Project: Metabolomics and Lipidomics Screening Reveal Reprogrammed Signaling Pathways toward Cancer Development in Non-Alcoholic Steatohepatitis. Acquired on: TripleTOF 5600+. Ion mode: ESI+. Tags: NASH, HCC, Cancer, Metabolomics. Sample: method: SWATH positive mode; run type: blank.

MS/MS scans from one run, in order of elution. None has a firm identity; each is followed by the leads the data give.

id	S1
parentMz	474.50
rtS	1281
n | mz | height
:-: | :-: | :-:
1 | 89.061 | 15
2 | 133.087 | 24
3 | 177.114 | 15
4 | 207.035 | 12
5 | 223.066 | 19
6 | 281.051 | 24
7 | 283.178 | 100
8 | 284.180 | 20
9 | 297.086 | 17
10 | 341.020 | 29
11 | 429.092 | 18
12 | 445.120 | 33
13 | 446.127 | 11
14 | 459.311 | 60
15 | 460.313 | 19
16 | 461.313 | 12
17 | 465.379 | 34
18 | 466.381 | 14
Reads as siloxane background ion. This scan alone may not settle the call. (p = 0.93)

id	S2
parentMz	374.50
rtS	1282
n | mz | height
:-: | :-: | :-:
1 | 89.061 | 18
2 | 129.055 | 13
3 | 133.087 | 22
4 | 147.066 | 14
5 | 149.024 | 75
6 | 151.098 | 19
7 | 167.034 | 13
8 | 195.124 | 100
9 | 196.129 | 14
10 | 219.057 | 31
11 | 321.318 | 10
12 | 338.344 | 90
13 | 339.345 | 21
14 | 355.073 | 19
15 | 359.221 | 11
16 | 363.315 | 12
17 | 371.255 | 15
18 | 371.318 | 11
Reads as siloxane background ion. This scan alone may not settle the call. (p = 0.93)

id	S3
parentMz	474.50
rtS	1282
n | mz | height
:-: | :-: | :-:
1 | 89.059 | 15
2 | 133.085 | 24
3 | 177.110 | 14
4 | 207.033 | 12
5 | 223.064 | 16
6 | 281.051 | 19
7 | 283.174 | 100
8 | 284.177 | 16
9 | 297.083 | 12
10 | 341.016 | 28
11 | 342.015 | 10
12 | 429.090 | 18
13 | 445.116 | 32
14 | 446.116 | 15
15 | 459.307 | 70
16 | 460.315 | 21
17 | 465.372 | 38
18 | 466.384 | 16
Reads as siloxane background ion. This scan alone may not settle the call. (p = 0.93)

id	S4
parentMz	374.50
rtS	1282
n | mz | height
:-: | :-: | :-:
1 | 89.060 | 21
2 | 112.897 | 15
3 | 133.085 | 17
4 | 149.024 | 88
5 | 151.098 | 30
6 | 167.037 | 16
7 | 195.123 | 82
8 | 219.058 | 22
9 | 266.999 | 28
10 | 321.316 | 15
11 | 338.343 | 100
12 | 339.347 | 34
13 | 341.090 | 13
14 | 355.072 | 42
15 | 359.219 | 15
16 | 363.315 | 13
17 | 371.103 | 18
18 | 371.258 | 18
Reads as siloxane background ion. This scan alone may not settle the call. (p = 0.93)

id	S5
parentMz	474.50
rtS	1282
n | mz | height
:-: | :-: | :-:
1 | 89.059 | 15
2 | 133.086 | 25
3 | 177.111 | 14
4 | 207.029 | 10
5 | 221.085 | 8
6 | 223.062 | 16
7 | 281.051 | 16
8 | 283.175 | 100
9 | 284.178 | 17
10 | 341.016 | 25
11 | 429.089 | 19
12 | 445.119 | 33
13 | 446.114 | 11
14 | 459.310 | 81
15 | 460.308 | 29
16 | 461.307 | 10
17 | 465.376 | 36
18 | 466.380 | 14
Reads as siloxane background ion. This scan alone may not settle the call. (p = 0.93)

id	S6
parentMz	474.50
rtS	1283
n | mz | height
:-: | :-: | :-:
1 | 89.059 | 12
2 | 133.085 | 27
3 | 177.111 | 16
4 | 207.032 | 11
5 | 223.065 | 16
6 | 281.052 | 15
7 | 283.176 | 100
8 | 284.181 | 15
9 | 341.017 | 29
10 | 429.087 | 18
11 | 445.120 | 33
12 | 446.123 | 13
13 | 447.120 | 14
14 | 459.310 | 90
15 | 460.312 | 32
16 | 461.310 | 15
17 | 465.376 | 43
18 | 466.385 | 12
Reads as siloxane background ion. This scan alone may not settle the call. (p = 0.93)

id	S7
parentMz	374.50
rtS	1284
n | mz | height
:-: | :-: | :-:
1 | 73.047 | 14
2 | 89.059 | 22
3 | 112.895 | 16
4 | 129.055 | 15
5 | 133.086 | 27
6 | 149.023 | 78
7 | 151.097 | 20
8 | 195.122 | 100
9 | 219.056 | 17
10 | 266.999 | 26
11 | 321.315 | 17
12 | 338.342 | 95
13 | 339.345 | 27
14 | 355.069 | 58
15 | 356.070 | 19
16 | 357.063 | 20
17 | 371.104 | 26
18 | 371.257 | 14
Reads as siloxane background ion. This scan alone may not settle the call. (p = 0.93)

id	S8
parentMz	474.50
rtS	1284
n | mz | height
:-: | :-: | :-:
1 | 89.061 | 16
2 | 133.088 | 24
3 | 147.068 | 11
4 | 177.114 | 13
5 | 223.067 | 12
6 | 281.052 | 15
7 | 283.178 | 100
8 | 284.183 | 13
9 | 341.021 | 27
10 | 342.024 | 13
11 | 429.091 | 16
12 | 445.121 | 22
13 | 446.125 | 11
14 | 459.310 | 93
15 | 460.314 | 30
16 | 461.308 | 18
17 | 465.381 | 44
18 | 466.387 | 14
Reads as siloxane background ion. This scan alone may not settle the call. (p = 0.93)

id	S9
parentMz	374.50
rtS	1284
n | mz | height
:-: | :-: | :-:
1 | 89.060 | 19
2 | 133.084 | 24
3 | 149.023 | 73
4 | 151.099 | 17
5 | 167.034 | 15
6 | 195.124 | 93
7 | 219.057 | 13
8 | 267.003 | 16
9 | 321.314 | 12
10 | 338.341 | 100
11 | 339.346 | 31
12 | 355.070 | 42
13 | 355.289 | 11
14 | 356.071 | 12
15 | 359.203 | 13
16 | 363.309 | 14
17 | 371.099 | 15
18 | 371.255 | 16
Reads as siloxane background ion. This scan alone may not settle the call. (p = 0.93)

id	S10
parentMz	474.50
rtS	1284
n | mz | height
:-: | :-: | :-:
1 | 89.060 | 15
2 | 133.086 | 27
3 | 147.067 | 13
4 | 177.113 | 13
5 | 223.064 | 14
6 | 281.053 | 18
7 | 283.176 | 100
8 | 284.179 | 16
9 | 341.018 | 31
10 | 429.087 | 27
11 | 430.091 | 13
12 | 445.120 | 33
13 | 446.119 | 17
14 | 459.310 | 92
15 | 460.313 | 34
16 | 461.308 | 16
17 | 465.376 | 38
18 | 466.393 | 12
Reads as siloxane background ion. This scan alone may not settle the call. (p = 0.93)

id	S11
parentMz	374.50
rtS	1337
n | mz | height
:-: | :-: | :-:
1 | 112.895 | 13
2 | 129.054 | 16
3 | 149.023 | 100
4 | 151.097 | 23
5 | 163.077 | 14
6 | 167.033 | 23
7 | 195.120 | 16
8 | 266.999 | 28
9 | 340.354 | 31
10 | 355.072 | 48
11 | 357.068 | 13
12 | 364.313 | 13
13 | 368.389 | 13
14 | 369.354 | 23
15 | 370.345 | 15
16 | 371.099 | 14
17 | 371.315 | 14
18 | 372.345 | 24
Reads as siloxane background ion. This scan alone may not settle the call. (p = 0.93)

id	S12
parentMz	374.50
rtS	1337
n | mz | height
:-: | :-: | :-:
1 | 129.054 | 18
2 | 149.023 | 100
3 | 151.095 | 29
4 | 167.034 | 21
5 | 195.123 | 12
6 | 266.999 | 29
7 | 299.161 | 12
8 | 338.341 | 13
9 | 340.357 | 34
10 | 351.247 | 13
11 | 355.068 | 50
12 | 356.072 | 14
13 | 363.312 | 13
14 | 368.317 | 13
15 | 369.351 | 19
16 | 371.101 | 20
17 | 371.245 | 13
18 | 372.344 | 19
Reads as siloxane background ion. This scan alone may not settle the call. (p = 0.93)

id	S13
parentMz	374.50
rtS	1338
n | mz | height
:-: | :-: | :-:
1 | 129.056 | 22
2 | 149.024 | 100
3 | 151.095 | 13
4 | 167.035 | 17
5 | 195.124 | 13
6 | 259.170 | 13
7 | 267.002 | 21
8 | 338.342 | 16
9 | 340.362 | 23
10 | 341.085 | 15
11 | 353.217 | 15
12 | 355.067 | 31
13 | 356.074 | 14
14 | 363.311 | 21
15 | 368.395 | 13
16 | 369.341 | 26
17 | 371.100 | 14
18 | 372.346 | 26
Reads as siloxane background ion. This scan alone may not settle the call. (p = 0.93)

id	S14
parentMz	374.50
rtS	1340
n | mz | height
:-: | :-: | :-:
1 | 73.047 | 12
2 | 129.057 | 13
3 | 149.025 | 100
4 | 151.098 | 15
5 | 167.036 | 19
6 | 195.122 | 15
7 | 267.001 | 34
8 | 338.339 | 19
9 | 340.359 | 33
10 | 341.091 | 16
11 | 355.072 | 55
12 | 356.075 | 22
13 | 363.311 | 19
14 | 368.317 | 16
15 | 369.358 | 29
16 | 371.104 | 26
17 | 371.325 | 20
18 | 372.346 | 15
Reads as siloxane background ion. This scan alone may not settle the call. (p = 0.93)

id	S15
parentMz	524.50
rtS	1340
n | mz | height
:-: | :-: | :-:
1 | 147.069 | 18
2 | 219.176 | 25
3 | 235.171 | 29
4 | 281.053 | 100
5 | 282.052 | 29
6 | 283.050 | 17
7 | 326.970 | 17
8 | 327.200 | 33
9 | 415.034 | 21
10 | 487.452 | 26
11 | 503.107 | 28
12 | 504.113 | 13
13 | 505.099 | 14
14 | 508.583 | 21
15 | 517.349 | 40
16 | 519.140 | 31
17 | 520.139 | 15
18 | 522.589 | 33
Reads as siloxane background ion. This scan alone may not settle the call. (p = 0.93)

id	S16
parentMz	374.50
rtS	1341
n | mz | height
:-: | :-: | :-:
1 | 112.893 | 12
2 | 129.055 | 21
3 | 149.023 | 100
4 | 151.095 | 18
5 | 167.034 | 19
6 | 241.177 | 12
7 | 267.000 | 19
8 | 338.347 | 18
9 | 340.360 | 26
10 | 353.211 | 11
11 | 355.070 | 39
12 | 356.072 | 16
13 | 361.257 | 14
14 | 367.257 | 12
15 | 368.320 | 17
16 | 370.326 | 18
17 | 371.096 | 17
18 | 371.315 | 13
Reads as siloxane background ion. This scan alone may not settle the call. (p = 0.93)

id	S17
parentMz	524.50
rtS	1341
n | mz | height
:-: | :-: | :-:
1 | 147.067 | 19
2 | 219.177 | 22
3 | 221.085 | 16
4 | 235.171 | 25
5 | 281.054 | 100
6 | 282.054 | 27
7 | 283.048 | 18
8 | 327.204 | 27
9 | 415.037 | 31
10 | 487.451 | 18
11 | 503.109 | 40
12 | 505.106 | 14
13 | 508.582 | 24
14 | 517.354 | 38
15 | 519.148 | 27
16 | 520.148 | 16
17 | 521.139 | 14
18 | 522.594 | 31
Reads as siloxane background ion. This scan alone may not settle the call. (p = 0.93)

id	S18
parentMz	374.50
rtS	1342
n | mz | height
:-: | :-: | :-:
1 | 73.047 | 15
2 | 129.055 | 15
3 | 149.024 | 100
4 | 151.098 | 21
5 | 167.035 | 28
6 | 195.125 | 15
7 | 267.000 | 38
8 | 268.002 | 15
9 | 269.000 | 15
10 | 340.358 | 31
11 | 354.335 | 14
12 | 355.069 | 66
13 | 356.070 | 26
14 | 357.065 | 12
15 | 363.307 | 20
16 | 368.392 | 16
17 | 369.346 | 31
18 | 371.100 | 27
Reads as siloxane background ion. This scan alone may not settle the call. (p = 0.93)

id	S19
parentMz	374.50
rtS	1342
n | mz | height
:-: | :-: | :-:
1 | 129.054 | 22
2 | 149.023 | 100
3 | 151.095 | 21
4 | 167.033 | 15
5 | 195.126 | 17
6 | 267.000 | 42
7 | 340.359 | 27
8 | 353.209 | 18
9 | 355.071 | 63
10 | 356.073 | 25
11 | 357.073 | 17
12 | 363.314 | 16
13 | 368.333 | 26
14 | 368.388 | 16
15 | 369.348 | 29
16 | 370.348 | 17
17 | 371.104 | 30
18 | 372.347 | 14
Reads as siloxane background ion. This scan alone may not settle the call. (p = 0.93)

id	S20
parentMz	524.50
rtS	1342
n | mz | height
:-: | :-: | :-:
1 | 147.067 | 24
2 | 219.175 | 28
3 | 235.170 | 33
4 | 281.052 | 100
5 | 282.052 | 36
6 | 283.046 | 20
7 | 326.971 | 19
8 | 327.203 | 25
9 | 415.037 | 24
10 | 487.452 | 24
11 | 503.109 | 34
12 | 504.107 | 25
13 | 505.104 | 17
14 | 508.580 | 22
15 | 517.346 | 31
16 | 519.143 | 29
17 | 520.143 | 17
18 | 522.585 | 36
Reads as siloxane background ion. This scan alone may not settle the call. (p = 0.93)

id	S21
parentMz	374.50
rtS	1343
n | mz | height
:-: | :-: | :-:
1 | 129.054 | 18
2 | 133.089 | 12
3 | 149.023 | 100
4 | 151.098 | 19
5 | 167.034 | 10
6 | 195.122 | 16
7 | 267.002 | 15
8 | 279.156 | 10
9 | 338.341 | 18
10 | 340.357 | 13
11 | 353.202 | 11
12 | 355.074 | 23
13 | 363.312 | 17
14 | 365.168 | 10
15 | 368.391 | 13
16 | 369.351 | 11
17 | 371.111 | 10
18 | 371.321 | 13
Reads as siloxane background ion. This scan alone may not settle the call. (p = 0.93)

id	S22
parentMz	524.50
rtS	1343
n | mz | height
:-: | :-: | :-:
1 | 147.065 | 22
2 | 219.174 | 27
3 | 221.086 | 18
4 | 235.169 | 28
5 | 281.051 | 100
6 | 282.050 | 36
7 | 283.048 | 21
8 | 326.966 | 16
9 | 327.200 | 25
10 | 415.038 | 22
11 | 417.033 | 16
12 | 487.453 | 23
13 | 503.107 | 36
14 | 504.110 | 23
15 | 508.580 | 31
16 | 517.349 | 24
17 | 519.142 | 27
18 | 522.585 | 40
Reads as siloxane background ion. This scan alone may not settle the call. (p = 0.93)

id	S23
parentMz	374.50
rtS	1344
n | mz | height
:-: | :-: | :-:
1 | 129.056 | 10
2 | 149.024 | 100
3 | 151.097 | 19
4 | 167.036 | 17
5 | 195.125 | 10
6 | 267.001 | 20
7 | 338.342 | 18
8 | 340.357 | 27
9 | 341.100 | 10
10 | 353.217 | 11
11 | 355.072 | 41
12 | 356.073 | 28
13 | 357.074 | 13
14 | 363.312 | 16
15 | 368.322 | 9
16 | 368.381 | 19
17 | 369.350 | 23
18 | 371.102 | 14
Reads as siloxane background ion. This scan alone may not settle the call. (p = 0.93)

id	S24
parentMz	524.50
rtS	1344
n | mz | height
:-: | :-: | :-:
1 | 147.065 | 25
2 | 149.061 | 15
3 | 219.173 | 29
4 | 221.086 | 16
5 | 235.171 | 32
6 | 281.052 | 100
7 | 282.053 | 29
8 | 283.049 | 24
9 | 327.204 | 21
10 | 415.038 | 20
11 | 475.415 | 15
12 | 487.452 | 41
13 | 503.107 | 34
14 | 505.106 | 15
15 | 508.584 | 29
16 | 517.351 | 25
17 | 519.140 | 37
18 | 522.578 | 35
Reads as siloxane background ion. This scan alone may not settle the call. (p = 0.93)

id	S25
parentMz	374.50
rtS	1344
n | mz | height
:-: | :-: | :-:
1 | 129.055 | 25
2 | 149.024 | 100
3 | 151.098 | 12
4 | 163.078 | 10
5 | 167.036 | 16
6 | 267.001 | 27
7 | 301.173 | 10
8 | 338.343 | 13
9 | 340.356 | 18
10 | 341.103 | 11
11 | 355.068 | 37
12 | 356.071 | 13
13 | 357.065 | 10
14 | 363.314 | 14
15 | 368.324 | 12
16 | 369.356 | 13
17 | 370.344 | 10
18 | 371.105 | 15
Reads as siloxane background ion. This scan alone may not settle the call. (p = 0.93)
